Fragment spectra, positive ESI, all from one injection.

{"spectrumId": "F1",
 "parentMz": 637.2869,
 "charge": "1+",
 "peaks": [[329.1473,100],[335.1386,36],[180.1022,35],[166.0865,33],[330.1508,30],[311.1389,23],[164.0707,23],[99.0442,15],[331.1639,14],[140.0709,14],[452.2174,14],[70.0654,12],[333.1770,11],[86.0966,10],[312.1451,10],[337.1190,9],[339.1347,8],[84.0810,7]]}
Low-mass fragments fit 140.0709 C7H10NO2+, 99.0442 C5H7O2+, 86.0966 C5H12N+, 84.0810 C5H10N+, 70.0654 C4H8N+. No confident formula. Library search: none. Retention time: 2.9 min.

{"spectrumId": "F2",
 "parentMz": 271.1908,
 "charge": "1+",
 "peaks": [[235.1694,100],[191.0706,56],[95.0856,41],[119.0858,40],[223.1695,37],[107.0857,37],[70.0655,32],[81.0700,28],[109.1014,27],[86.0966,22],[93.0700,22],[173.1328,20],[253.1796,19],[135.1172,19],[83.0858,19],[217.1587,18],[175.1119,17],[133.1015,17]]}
Losses from the precursor: H2O to 253.1796, 2 H2O to 235.1694, 3 H2O to 217.1587. Low-mass fragments fit 135.1172 C10H15+, 109.1014 C8H13+, 107.0857 C8H11+, 95.0856 C7H11+, 93.0700 C7H9+, 86.0966 C5H12N+, 83.0858 C6H11+, 81.0700 C6H9+, 70.0655 C4H8N+. Often a marker: 86.0966 (leucine or isoleucine immonium), 70.0655 (proline immonium); isomers are possible. No confident formula. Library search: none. Retention time: 2.9 min.

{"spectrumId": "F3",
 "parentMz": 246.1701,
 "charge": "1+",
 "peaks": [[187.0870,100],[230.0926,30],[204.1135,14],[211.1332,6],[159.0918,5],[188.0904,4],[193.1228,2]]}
Ion formula probably C12H24NO4+. Some main peaks are unassigned, so the spectrum may be mixed. Retention time: 2.8 min.

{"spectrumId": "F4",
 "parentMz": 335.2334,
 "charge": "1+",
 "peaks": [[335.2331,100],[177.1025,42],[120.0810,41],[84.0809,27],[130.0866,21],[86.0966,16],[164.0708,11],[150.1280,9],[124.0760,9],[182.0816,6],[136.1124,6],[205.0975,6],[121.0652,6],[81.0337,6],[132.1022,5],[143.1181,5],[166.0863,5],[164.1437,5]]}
Ion C19H31N2O3+, likely [M+H]+ of C19H30N2O3; structure open. Retention time: 2.8 min.
Assigned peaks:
81.0337: C5H5O+
84.0809: C5H10N+
86.0966: C5H12N+
120.0810: C8H10N+
121.0652: C8H9O+
124.0760: C7H10NO+
130.0866: C6H12NO2+
132.1022: C6H14NO2+
136.1124: C9H14N+
143.1181: C7H15N2O+
150.1280: C10H16N+
164.0708: C9H10NO2+
164.1437: C11H18N+
166.0863: C9H12NO2+
177.1025: C10H13N2O+
182.0816: C9H12NO3+
205.0975: C11H13N2O2+
335.2331: precursor

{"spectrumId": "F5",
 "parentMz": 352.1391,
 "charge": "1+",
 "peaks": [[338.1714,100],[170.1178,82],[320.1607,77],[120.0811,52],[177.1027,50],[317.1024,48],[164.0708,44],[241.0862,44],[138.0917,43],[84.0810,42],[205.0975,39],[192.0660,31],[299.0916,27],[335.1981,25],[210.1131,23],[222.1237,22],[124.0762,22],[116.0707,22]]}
Losses from the precursor: H2O + NH3 to 317.1024. Low-mass fragments fit 170.1178 C9H16NO2+, 138.0917 C8H12NO+, 124.0762 C7H10NO+, 120.0811 C8H10N+, 116.0707 C5H10NO2+, 84.0810 C5H10N+. Often a marker: 120.0811 (phenylalanine immonium), 84.0810 (lysine or pipecolate immonium); isomers are possible. No confident formula. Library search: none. Retention time: 2.9 min.

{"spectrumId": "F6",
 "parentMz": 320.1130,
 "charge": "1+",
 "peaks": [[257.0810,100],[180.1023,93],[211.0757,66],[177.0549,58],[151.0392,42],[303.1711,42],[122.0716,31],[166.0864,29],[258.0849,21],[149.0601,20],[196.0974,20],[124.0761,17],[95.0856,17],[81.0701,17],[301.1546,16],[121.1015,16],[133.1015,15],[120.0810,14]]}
Ion formula probably C16H18NO6+. Retention time: 2.9 min.
Assigned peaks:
81.0701: C6H9+
95.0856: C7H11+
120.0810: C8H10N+
121.1015: C9H13+
124.0761: C7H10NO+
133.1015: C10H13+
149.0601: C9H9O2+
151.0392: C8H7O3+
166.0864: C9H12NO2+
177.0549: C10H9O3+
180.1023: C10H14NO2+
196.0974: C10H14NO3+
211.0757: C14H11O2+
257.0810: C15H13O4+

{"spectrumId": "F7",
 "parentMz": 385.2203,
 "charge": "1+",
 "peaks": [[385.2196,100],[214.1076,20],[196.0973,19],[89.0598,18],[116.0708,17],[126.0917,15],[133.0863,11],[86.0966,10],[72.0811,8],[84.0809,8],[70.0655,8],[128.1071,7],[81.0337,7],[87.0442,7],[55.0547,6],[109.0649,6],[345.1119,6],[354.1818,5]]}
Low-mass fragments fit 133.0863 C6H13O3+, 128.1071 C7H14NO+, 126.0917 C7H12NO+, 116.0708 C5H10NO2+, 109.0649 C7H9O+, 89.0598 C4H9O2+, 87.0442 C4H7O2+, 86.0966 C5H12N+, 84.0809 C5H10N+, 81.0337 C5H5O+, 72.0811 C4H10N+, 70.0655 C4H8N+, 55.0547 C4H7+. Often a marker: 133.0863 (polyethylene glycol unit), 89.0598 (polyethylene glycol unit), 86.0966 (leucine or isoleucine immonium); isomers are possible. No confident formula. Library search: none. Retention time: 2.9 min.

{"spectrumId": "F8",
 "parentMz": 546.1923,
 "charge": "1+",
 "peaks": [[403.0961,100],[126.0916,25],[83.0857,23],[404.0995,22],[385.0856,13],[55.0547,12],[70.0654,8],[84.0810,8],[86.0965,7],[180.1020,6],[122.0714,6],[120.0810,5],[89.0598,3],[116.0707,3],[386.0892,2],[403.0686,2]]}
Low-mass fragments fit 126.0916 C7H12NO+, 122.0714 C6H8N3+, 86.0965 C5H12N+, 84.0810 C5H10N+, 83.0857 C6H11+, 70.0654 C4H8N+, 55.0547 C4H7+. No confident formula. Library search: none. Retention time: 2.8 min.

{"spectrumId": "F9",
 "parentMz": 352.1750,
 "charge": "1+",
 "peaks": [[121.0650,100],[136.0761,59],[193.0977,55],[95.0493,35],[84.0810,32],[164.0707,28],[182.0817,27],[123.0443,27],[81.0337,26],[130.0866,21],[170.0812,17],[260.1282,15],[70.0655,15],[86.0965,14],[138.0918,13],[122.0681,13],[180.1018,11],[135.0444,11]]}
Ion formula probably C18H26NO6+. Retention time: 2.4 min.
Assigned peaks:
70.0655: C4H8N+
81.0337: C5H5O+
84.0810: C5H10N+
86.0965: C5H12N+
95.0493: C6H7O+
121.0650: C8H9O+
123.0443: C7H7O2+
130.0866: C6H12NO2+
135.0444: C8H7O2+
136.0761: C8H10NO+
138.0918: C8H12NO+
164.0707: C9H10NO2+
170.0812: C8H12NO3+
180.1018: C10H14NO2+
182.0817: C9H12NO3+
260.1282: C15H18NO3+

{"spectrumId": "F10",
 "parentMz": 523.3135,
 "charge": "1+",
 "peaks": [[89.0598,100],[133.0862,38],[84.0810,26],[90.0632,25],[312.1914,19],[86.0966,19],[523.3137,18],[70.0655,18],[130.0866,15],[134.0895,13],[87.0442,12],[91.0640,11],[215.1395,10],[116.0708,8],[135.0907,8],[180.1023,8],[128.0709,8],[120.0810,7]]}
Low-mass fragments fit 133.0862 C6H13O3+, 130.0866 C6H12NO2+, 128.0709 C6H10NO2+, 120.0810 C8H10N+, 116.0708 C5H10NO2+, 89.0598 C4H9O2+, 87.0442 C4H7O2+, 86.0966 C5H12N+, 84.0810 C5H10N+, 70.0655 C4H8N+. Often a marker: 133.0862 (polyethylene glycol unit), 89.0598 (polyethylene glycol unit), 86.0966 (leucine or isoleucine immonium); isomers are possible. Candidate ion formulas, none certain: C26H43N4O7+ (78% of fragment height). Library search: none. Retention time: 2.7 min.

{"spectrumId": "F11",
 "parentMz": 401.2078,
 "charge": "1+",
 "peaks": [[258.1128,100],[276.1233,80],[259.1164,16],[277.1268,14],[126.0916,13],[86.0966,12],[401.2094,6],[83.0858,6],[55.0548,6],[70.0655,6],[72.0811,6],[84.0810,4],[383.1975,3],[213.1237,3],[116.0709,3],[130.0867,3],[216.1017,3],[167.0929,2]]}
Ion C22H29N2O5+, likely [M+H]+ of C22H28N2O5; structure open. Likely class: Phenols. This scan alone may not settle the call. Retention time: 2.8 min.
Possible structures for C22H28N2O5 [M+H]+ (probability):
O=C(CCc1ccc(O)cc1)NCCCCNC(=O)CCc1ccc(O)c(O)c1 (in silico) (0.17)
not listed (0.83)
Assigned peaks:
55.0548: C4H7+
70.0655: C4H8N+
72.0811: C4H10N+
83.0858: C6H11+
86.0966: C5H12N+
126.0916: C7H12NO+
258.1128: C15H16NO3+
276.1233: C15H18NO4+
401.2094: precursor

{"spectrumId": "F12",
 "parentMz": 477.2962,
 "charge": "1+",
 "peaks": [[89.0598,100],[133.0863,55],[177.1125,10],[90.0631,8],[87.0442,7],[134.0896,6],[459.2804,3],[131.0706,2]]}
Low-mass fragments fit 133.0863 C6H13O3+, 89.0598 C4H9O2+, 87.0442 C4H7O2+. Often a marker: 133.0863 (polyethylene glycol unit), 89.0598 (polyethylene glycol unit); isomers are possible. No confident formula. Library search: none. Retention time: 2.6 min.

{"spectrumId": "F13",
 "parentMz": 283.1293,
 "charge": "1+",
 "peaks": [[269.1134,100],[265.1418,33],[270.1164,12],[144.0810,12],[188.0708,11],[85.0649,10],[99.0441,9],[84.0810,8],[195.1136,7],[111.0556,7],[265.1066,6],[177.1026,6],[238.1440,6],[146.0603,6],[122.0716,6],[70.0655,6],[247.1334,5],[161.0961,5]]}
Ion formula probably C13H19N2O5+. This spectrum alone may not be enough to confirm it. Retention time: 2.4 min.
Possible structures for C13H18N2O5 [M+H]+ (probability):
Thr-Tyr, CC(O)C(N)C(=O)NC(Cc1ccc(O)cc1)C(=O)O (0.26)
not listed (0.74)
Assigned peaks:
70.0655: C4H8N+
84.0810: C5H10N+
85.0649: C5H9O+
99.0441: C5H7O2+
111.0556: C5H7N2O+
144.0810: C10H10N+
146.0603: C9H8NO+
161.0961: C11H13O+
177.1026: C10H13N2O+
188.0708: C11H10NO2+
195.1136: C10H15N2O2+
269.1134: C12H17N2O5+

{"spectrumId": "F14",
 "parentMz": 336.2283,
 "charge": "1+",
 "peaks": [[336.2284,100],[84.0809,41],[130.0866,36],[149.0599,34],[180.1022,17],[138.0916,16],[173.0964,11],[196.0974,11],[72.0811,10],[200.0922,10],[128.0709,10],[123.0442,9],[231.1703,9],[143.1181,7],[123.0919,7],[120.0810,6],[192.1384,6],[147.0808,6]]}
Ion formula probably C18H30N3O3+. Another ion of the same compound would help confirm this. Retention time: 2.5 min.
Assigned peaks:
72.0811: C4H10N+
84.0809: C5H10N+
120.0810: C8H10N+
123.0442: C7H7O2+
123.0919: C7H11N2+
128.0709: C6H10NO2+
130.0866: C6H12NO2+
138.0916: C8H12NO+
143.1181: C7H15N2O+
147.0808: C10H11O+
149.0599: C9H9O2+
173.0964: C12H13O+
180.1022: C10H14NO2+
192.1384: C12H18NO+
196.0974: C10H14NO3+
231.1703: C11H23N2O3+
336.2284: precursor

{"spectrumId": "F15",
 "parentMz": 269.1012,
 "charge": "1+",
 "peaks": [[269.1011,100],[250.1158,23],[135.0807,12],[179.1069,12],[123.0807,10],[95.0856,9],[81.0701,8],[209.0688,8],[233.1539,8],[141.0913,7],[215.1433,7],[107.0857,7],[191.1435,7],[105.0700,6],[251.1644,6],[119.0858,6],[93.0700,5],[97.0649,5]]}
Ion C12H14N4NaO2+, likely [M+Na]+ of C12H14N4O2; structure open. Another ion of the same compound would help confirm this. Retention time: 2.8 min.
Assigned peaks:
81.0701: C6H9+
93.0700: C7H9+
95.0856: C7H11+
97.0649: C6H9O+
105.0700: C8H9+
107.0857: C8H11+
119.0858: C9H11+
123.0807: C8H11O+
135.0807: C9H11O+
141.0913: C8H13O2+
209.0688: C11H10N2NaO+
269.1011: precursor

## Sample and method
Organism: Homo sapiens
MS platform: Q Exactive
Study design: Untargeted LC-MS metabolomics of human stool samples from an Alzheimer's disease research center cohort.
Material: stool
Study: U19 Stanford ADRC Samples
